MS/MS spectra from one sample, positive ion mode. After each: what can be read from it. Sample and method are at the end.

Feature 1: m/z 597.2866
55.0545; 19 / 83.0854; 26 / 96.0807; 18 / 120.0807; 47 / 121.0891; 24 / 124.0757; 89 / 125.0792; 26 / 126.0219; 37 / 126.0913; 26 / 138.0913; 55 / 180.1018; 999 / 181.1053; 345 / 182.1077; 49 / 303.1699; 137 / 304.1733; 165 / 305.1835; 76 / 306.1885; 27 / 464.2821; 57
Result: Likely Taurochenodeoxycholic acid 3-sulfate, CC(CCC(=O)NCCS(=O)(=O)O)C1CCC2C3C(O)CC4CC(OS(=O)(=O)O)CCC4(C)C3CCC12C or a close isomer (C26H45NO9S2, [M+NH4]+). Likely class: Steroids and steroid derivatives. A better scan would help confirm this. It comes off at 6.1 min.
Possible structures for C26H45NO9S2 [M+NH4]+ (probability): Taurochenodeoxycholic acid 3-sulfate, CC(CCC(=O)NCCS(=O)(=O)O)C1CCC2C3C(O)CC4CC(OS(=O)(=O)O)CCC4(C)C3CCC12C: 0.21 | Taurochenodeoxycholic acid 7-sulfate, CC(CCC(=O)NCCS(=O)(=O)O)C1CCC2C3C(OS(=O)(=O)O)CC4CC(O)CCC4(C)C3CCC12C: 0.10 | taurodeoxycholic acid 3-sulfate, CC(CCC(=O)NCCS(=O)(=O)O)C1CCC2C3CCC4CC(OS(=O)(=O)O)CCC4(C)C3CC(O)C12C: 0.07 | other: 0.62
Peak formulas, by exact mass: 120.0807: C8H10N+ | 124.0757: C7H10NO+ | 138.0913: C8H12NO+ | 180.1018: C10H14NO2+ | 303.1699: C17H23N2O3+ | 304.1733: C18H26NOS+

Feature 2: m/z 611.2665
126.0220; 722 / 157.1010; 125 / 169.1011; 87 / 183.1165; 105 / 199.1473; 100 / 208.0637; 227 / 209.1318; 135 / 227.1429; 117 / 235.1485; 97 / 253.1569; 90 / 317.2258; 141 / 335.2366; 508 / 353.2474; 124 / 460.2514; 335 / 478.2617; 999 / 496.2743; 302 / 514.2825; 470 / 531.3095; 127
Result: Likely formula C26H43NO10S2 ([M+NH4]+, ion C26H47N2O10S2+). It comes off at 6.1 min.
Possible structures for C26H43NO10S2 [M+NH4]+ (probability): CC(CCC(=O)NCCS(=O)(=O)O)C1CCC2C3C(=O)CC4CC(OS(=O)(=O)O)CCC4(C)C3CC(O)C12C (in silico): 0.06 | CC(CCC(=O)NCCS(=O)(=O)O)C1CCC2C3C(OS(=O)(=O)O)CC4CC(=O)CCC4(C)C3CC(O)C12C (in silico): 0.04 | other: 0.90
Peak formulas, by exact mass: 126.0220: C2H8NO3S+ | 157.1010: C12H13+ | 169.1011: C13H13+ | 183.1165: C14H15+ | 199.1473: C15H19+ | 208.0637: C7H14NO4S+ | 227.1429: C16H19O+ | 253.1569: C10H25N2O3S+ | 460.2514: C22H38NO9+ | 478.2617: C22H40NO10+ | 496.2743: C23H46NO6S2+ | 514.2825: C26H44NO7S+ (H3NO3S lost) | 531.3095: C26H47N2O7S+ (SO3 lost)

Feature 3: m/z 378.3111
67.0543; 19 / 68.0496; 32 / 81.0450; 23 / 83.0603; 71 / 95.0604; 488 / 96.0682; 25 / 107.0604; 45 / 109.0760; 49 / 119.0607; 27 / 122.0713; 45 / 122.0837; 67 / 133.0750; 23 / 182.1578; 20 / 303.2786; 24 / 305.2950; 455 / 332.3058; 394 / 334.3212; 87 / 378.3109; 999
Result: Tentative composition C22H40N3O2+. Likely class: Carboxylic acids and derivatives. A better scan would help confirm this. It comes off at 6.3 min.
Possible structures for C22H39N3O2 [M+H]+ (probability): CCCCCCC=CCCCCCCCCNC(Cc1cnc[nH]1)C(=O)O (in silico): 0.06 | CCCCCCCCCCCCCCCC1NC(C(=O)O)Cc2[nH]cnc21 (in silico): 0.05 | other: 0.89
Peak formulas, by exact mass: 68.0496: C4H6N+ | 81.0450: C4H5N2+ | 83.0603: C4H7N2+ | 95.0604: C5H7N2+ | 107.0604: C6H7N2+ | 109.0760: C6H9N2+ | 119.0607: C7H7N2+ | 122.0713: C6H8N3+ | 122.0837: C7H10N2+• | 133.0750: C8H9N2+ | 303.2786: C20H35N2+ (C2H5NO2 lost) | 305.2950: C20H37N2+ (C2H3NO2 lost) | 332.3058: C21H38N3+ (CH2O2 lost) | 334.3212: C21H40N3+ (CO2 lost) | 378.3109: C22H40N3O2+ precursor

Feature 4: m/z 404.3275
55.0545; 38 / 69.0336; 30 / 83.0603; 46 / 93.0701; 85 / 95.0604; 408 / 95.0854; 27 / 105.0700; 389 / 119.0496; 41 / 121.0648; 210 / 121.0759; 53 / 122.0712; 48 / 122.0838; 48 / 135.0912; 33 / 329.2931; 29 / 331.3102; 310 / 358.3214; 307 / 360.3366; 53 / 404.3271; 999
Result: Tentative composition C24H42N3O2+. It comes off at 6.4 min.
Peak formulas, by exact mass: 55.0545: C4H7+ | 69.0336: C4H5O+ | 83.0603: C4H7N2+ | 93.0701: C7H9+ | 95.0604: C5H7N2+ | 95.0854: C7H11+ | 105.0700: C8H9+ | 119.0496: C8H7O+ | 121.0648: C8H9O+ | 121.0759: C7H9N2+ | 122.0712: C6H8N3+ | 122.0838: C7H10N2+• | 135.0912: C8H11N2+ | 329.2931: C22H37N2+ (C2H5NO2 lost) | 331.3102: C22H39N2+ (C2H3NO2 lost) | 358.3214: C23H40N3+ (CH2O2 lost) | 360.3366: C23H42N3+ (CO2 lost) | 404.3271: C24H42N3O2+ precursor

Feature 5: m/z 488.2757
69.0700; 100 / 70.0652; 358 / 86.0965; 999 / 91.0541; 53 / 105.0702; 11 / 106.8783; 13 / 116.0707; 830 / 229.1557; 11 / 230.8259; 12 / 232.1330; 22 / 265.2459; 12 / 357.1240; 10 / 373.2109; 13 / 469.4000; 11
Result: Tentative composition C26H38N3O6+. Likely class: Carboxylic acids and derivatives. It comes off at 6.3 min.
Peak formulas, by exact mass: 69.0700: C5H9+ | 70.0652: C4H8N+ | 86.0965: C5H12N+ | 91.0541: C7H7+ | 116.0707: C5H10NO2+

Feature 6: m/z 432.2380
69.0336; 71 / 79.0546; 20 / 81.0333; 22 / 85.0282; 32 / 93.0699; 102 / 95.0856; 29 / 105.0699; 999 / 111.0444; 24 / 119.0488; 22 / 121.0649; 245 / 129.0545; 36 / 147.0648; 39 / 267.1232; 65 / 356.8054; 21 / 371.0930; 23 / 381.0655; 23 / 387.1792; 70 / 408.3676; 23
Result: Tentative composition C24H34NO6+. It comes off at 6.2 min.
Peak formulas, by exact mass: 69.0336: C4H5O+ | 93.0699: C7H9+ | 105.0699: C8H9+ | 121.0649: C8H9O+ | 267.1232: C14H19O5+ | 387.1792: C22H27O6+ (C2H7N lost)

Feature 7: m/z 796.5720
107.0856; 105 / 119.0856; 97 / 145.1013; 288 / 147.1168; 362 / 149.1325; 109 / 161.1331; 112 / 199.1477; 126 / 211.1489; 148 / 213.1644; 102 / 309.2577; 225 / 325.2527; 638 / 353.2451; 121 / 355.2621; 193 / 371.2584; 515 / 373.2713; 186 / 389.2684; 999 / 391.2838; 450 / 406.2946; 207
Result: Tentative composition C48H78NO8+. It comes off at 6.4 min.
Peak formulas, by exact mass: 107.0856: C8H11+ | 119.0856: C9H11+ | 145.1013: C11H13+ | 147.1168: C11H15+ | 149.1325: C11H17+ | 161.1331: C12H17+ | 199.1477: C15H19+ | 211.1489: C16H19+ | 213.1644: C16H21+ | 309.2577: C23H33+ | 325.2527: C23H33O+ | 355.2621: C24H35O2+ | 371.2584: C24H35O3+ | 389.2684: C24H37O4+ | 391.2838: C24H39O4+ | 406.2946: C24H40NO4+

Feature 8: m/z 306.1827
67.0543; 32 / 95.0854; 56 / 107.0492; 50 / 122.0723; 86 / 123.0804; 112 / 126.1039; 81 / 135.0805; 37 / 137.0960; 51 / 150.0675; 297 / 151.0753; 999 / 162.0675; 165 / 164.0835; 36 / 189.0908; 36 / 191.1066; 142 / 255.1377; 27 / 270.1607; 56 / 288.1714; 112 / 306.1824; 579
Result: Losses from the precursor: H2O to 288.1714. Ranked ion formulas (unconfirmed): C16H24N3O3+ (score 0.52, explains 100%); C14H29NO4P+ (score 0.08, explains 100%). If right, neutral C16H23N3O3, [M+H]+. If C16H24N3O3+: fragments: 288.1714 C16H22N3O2+, 270.1607 C16H20N3O+, 191.1066 C12H15O2+, 151.0753 C9H11O2+, 137.0960 C9H13O+, 123.0804 C8H11O+, 107.0492 C7H7O+, 95.0854 C7H11+. It comes off at 6.2 min.

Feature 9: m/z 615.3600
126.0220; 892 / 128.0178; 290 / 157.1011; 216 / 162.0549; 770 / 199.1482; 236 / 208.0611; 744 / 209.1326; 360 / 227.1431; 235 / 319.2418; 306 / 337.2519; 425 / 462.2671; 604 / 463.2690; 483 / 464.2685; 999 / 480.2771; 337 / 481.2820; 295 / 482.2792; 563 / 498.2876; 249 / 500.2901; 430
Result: Small ions: 157.1011 C12H13+. It comes off at 6.5 min.

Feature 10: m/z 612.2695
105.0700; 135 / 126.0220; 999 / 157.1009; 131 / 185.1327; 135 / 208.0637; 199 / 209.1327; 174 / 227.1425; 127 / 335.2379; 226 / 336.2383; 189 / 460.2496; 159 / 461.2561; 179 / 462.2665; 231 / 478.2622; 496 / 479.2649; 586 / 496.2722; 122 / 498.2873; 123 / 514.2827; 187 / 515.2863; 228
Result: Likely formula C26H43NO10S2 ([M+NH4]+, ion C26H47N2O10S2+). What was isolated is the M+1 isotope of that ion. It comes off at 6.1 min.

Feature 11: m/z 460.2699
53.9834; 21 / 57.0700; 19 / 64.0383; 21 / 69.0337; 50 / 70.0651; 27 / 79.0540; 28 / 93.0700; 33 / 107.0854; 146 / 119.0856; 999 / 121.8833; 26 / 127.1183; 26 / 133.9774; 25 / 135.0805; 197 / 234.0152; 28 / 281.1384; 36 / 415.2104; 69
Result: Tentative composition C26H38NO6+. A better scan would help confirm this. It comes off at 6.6 min.
Peak formulas, by exact mass: 69.0337: C4H5O+ | 107.0854: C8H11+ | 119.0856: C9H11+ | 135.0805: C9H11O+ | 415.2104: C24H31O6+ (C2H7N lost)

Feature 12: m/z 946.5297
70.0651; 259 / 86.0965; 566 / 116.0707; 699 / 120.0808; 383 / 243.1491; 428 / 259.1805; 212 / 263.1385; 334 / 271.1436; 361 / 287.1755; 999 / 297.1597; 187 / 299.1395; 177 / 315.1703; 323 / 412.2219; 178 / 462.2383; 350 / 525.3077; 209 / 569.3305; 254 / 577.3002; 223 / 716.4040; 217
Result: Small ions: 120.0808 C8H10N+, 116.0707 C5H10NO2+, 86.0965 C5H12N+, 70.0651 C4H8N+. Often a marker: 120.0808 (phenylalanine immonium), 86.0965 (leucine or isoleucine immonium), 70.0651 (proline immonium); isomers are possible. It comes off at 6.8 min.

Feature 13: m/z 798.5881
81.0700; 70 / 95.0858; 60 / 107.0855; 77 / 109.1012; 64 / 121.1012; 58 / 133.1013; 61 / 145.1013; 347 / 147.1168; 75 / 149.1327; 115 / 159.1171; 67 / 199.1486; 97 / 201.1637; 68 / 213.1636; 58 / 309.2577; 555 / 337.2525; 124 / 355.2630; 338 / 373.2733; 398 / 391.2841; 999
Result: Likely 12-Ketolithocholic acid, CC(CCC(=O)O)C1CCC2C3CCC4CC(O)CCC4(C)C3CC(=O)C12C or a close isomer (C24H38O4, [2M+NH4]+). Another ion of the same compound would help confirm this. It comes off at 6.4 min.
Peak formulas, by exact mass: 81.0700: C6H9+ | 95.0858: C7H11+ | 107.0855: C8H11+ | 109.1012: C8H13+ | 121.1012: C9H13+ | 133.1013: C10H13+ | 145.1013: C11H13+ | 147.1168: C11H15+ | 149.1327: C11H17+ | 159.1171: C12H15+ | 199.1486: C15H19+ | 201.1637: C15H21+ | 213.1636: C16H21+ | 309.2577: C23H33+ | 337.2525: C24H33O+ | 355.2630: C24H35O2+ | 373.2733: C24H37O3+ | 391.2841: C24H39O4+

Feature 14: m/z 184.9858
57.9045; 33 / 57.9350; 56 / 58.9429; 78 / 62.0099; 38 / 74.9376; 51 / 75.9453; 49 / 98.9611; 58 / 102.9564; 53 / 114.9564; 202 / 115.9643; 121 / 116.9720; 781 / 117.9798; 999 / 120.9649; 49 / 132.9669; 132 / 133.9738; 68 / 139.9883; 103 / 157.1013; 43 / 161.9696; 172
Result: Reads as inorganic or metal-containing ion. It comes off at 6.3 min.

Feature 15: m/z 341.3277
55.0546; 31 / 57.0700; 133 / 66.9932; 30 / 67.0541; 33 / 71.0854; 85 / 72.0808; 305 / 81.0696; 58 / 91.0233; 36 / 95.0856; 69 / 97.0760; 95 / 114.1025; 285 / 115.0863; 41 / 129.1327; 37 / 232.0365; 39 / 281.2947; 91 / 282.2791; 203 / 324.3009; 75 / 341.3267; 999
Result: Likely formula C19H40N4O ([M+H]+, ion C19H41N4O+). Likely class: Carboximidic acids and derivatives. It comes off at 6.4 min.
Possible structures for C19H40N4O [M+H]+ (probability): N-[4-(diaminomethylideneamino)butyl]tetradecanamide, CCCCCCCCCCCCCC(=O)NCCCCN=C(N)N: 0.21 | other: 0.79
Peak formulas, by exact mass: 55.0546: C4H7+ | 57.0700: C4H9+ | 67.0541: C5H7+ | 71.0854: C5H11+ | 72.0808: C4H10N+ | 81.0696: C6H9+ | 95.0856: C7H11+ | 97.0760: C5H9N2+ | 114.1025: C5H12N3+ | 115.0863: C5H11N2O+ | 281.2947: C18H37N2+ (CH4N2O lost) | 282.2791: C18H36NO+ (CH5N3 lost) | 324.3009: C19H38N3O+ (NH3 lost) | 341.3267: C19H41N4O+ precursor

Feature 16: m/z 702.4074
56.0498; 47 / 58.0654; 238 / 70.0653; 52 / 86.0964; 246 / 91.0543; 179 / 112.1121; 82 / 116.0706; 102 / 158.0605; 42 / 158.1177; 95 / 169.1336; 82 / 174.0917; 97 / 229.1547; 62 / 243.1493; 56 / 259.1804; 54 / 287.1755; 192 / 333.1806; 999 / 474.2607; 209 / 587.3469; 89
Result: Likely formula C36H55N5O9 ([M+H]+, ion C36H56N5O9+). Likely class: Carboxylic acids and derivatives. It comes off at 6.5 min.
Peak formulas, by exact mass: 56.0498: C3H6N+ | 58.0654: C3H8N+ | 70.0653: C4H8N+ | 86.0964: C5H12N+ | 91.0543: C7H7+ | 112.1121: C7H14N+ | 116.0706: C5H10NO2+ | 158.0605: C10H8NO+ | 158.1177: C8H16NO2+ | 169.1336: C9H17N2O+ | 174.0917: C11H12NO+ | 229.1547: C11H21N2O3+ | 243.1493: C15H19N2O+ | 259.1804: C16H23N2O+ | 287.1755: C17H23N2O2+ | 333.1806: C18H25N2O4+ | 474.2607: C25H36N3O6+

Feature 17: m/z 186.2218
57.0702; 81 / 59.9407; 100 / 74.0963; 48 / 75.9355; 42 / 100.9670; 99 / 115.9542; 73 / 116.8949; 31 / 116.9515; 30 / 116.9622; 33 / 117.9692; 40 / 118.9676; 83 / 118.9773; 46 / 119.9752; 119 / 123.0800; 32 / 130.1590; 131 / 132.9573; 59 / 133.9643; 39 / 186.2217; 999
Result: Composition C12H28N+; not identified further. It comes off at 6.7 min.

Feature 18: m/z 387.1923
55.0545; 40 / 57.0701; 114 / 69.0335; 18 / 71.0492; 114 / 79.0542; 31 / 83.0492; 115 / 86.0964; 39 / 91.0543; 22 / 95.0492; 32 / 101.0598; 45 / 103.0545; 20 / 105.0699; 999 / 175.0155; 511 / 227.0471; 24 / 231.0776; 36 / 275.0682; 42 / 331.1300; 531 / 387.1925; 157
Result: Losses from the precursor: C4H8 to 331.1300. Small ions: 105.0699 C8H9+, 57.0701 C4H9+. Ranked ion formulas (unconfirmed): C19H32O6P+ (score 0.16, explains 97%). It comes off at 6.5 min.

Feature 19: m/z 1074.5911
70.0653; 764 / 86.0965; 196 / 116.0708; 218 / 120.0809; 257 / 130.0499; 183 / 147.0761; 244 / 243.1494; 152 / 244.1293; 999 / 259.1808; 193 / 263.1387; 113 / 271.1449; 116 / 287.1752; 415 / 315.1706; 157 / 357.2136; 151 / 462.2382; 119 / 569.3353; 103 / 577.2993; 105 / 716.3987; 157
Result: Tentative composition C54H92NO16S2+. Another ion of the same compound would help confirm this. It comes off at 6.4 min.
Peak formulas, by exact mass: 70.0653: C4H8N+ | 86.0965: C5H12N+ | 116.0708: C5H10NO2+ | 120.0809: C8H10N+ | 130.0499: C5H8NO3+ | 357.2136: C15H33O9+ | 462.2382: C18H40NO10S+

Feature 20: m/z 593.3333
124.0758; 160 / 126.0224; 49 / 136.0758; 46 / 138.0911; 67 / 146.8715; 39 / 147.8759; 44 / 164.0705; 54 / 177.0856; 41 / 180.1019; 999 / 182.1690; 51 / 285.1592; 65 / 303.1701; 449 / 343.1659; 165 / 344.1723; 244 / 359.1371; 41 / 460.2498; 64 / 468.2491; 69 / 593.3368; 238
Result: [M+H]+ of C33H44N4O6; best candidate, uncertain: Urobilinogen, CCC1=C(C)C(Cc2[nH]c(Cc3[nH]c(CC4NC(=O)C(C)=C4CC)c(C)c3CCC(=O)O)c(CCC(=O)O)c2C)NC1=O. Likely class: Tetrapyrroles and derivatives. It comes off at 6.6 min.
Possible structures for C33H44N4O6 [M+H]+ (probability): Urobilinogen, CCC1=C(C)C(Cc2[nH]c(Cc3[nH]c(CC4NC(=O)C(C)=C4CC)c(C)c3CCC(=O)O)c(CCC(=O)O)c2C)NC1=O: 0.70 | CCC1=C(C)C(Cc2[nH]c(Cc3[nH]c(CC4NC(=O)C(CC)=C4C)c(C)c3CCC(=O)O)c(CCC(=O)O)c2C)NC1=O: 0.06 | other: 0.24
Peak formulas, by exact mass: 124.0758: C7H10NO+ | 136.0758: C8H10NO+ | 138.0911: C8H12NO+ | 164.0705: C9H10NO2+ | 180.1019: C10H14NO2+ | 285.1592: C17H21N2O2+ | 303.1701: C17H23N2O3+ | 343.1659: C19H23N2O4+ | 344.1723: C19H24N2O4+• | 460.2498: C29H34NO4+ | 468.2491: C26H34N3O5+ | 593.3368: C33H45N4O6+ precursor

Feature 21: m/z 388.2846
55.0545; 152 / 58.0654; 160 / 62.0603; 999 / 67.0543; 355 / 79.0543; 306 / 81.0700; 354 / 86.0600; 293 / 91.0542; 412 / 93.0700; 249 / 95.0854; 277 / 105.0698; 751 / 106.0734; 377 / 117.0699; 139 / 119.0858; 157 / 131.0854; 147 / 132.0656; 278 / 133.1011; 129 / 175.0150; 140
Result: Tentatively the lipid NAE 22:6;O (C24H37NO3, [M+H]+). It comes off at 6.6 min.
Peak formulas, by exact mass: 55.0545: C4H7+ | 58.0654: C3H8N+ | 62.0603: C2H8NO+ | 67.0543: C5H7+ | 79.0543: C6H7+ | 81.0700: C6H9+ | 86.0600: C4H8NO+ | 91.0542: C7H7+ | 93.0700: C7H9+ | 95.0854: C7H11+ | 105.0698: C8H9+ | 117.0699: C9H9+ | 119.0858: C9H11+ | 131.0854: C10H11+ | 132.0656: C5H10NO3+ | 133.1011: C10H13+

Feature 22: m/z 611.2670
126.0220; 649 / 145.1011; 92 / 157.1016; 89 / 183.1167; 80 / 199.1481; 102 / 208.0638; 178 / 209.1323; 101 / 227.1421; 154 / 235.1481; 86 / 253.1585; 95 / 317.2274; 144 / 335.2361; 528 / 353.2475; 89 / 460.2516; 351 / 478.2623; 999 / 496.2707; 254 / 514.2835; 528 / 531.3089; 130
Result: Likely formula C26H43NO10S2 ([M+NH4]+, ion C26H47N2O10S2+). It comes off at 6.7 min.
Possible structures for C26H43NO10S2 [M+NH4]+ (probability): CC(CCC(=O)NCCS(=O)(=O)O)C1CCC2C3C(=O)CC4CC(OS(=O)(=O)O)CCC4(C)C3CC(O)C12C (in silico): 0.06 | CC(CCC(=O)NCCS(=O)(=O)O)C1CCC2C3C(OS(=O)(=O)O)CC4CC(=O)CCC4(C)C3CC(O)C12C (in silico): 0.04 | other: 0.90
Peak formulas, by exact mass: 126.0220: C2H8NO3S+ | 145.1011: C11H13+ | 157.1016: C12H13+ | 183.1167: C14H15+ | 199.1481: C15H19+ | 208.0638: C7H14NO4S+ | 227.1421: C16H19O+ | 460.2516: C22H38NO9+ | 478.2623: C22H40NO10+ | 514.2835: C26H44NO7S+ (H3NO3S lost) | 531.3089: C26H47N2O7S+ (SO3 lost)

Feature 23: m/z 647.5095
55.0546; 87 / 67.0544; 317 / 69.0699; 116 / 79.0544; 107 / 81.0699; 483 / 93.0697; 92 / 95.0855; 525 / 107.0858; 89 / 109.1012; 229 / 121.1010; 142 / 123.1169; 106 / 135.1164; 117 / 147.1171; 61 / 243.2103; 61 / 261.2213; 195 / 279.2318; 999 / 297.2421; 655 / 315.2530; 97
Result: Tentative composition C36H71O9+. Another ion of the same compound would help confirm this. It comes off at 6.5 min.
Peak formulas, by exact mass: 55.0546: C4H7+ | 67.0544: C5H7+ | 69.0699: C5H9+ | 79.0544: C6H7+ | 81.0699: C6H9+ | 93.0697: C7H9+ | 95.0855: C7H11+ | 107.0858: C8H11+ | 109.1012: C8H13+ | 121.1010: C9H13+ | 123.1169: C9H15+ | 135.1164: C10H15+ | 147.1171: C11H15+ | 243.2103: C18H27+ | 261.2213: C18H29O+ | 279.2318: C18H31O2+ | 297.2421: C18H33O3+ | 315.2530: C18H35O4+

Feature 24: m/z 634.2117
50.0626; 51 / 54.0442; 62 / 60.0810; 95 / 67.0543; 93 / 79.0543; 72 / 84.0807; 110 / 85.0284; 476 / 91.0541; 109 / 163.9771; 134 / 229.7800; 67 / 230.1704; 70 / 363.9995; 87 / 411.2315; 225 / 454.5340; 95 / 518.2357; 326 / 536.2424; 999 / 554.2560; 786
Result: [M+K]+ of C26H45NO10S2; a weak lead is 3-Sulfocholyltaurine, CC(CCC(=O)NCCS(=O)(=O)O)C1CCC2C3C(O)CC4CC(OS(=O)(=O)O)CCC4(C)C3CC(O)C12C or something close to it. Likely class: Steroids and steroid derivatives. Another ion of the same compound would help confirm this. It comes off at 6.3 min.
Peak formulas, by exact mass: 60.0810: C3H10N+ | 67.0543: C5H7+ | 79.0543: C6H7+ | 84.0807: C5H10N+ | 85.0284: C4H5O2+ | 91.0541: C7H7+ | 163.9771: C2H7KNO3S+ | 536.2424: C26H43KNO6S+ (H2O4S lost) | 554.2560: C26H45KNO7S+ (SO3 lost)

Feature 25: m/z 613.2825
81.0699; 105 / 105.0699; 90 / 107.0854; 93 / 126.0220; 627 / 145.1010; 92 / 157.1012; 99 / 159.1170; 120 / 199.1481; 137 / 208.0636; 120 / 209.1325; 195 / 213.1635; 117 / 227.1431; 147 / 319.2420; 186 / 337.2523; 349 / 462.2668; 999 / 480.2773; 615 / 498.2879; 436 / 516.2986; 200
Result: [M+NH4]+ of C26H45NO10S2; a weak lead is 3-Sulfocholyltaurine, CC(CCC(=O)NCCS(=O)(=O)O)C1CCC2C3C(O)CC4CC(OS(=O)(=O)O)CCC4(C)C3CC(O)C12C or something close to it. Likely class: Steroids and steroid derivatives. It comes off at 6.7 min.
Possible structures for C26H45NO10S2 [M+NH4]+ (probability): 3-Sulfocholyltaurine, CC(CCC(=O)NCCS(=O)(=O)O)C1CCC2C3C(O)CC4CC(OS(=O)(=O)O)CCC4(C)C3CC(O)C12C: 0.26 | CC(CCC(=O)NCCS(=O)(=O)O)C1CCC2C3C(OS(=O)(=O)O)CC4CC(O)CCC4(C)C3CC(O)C12C: 0.16 | other: 0.58
Peak formulas, by exact mass: 81.0699: C6H9+ | 105.0699: C8H9+ | 107.0854: C8H11+ | 126.0220: C2H8NO3S+ | 145.1010: C11H13+ | 157.1012: C12H13+ | 159.1170: C12H15+ | 199.1481: C15H19+ | 208.0636: C7H14NO4S+ | 213.1635: C16H21+ | 227.1431: C16H19O+ | 480.2773: C22H42NO10+ | 516.2986: C26H46NO7S+ (H3NO3S lost)

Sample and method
Species: Mus musculus
Acquired on: Q Exactive
Study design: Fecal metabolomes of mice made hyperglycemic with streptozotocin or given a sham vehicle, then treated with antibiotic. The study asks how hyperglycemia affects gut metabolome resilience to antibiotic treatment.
Strain: C57BL/6J
Material: feces
Method: Q Exactive
Dataset: Hyperglycemic Gut Antibiotic Resilience
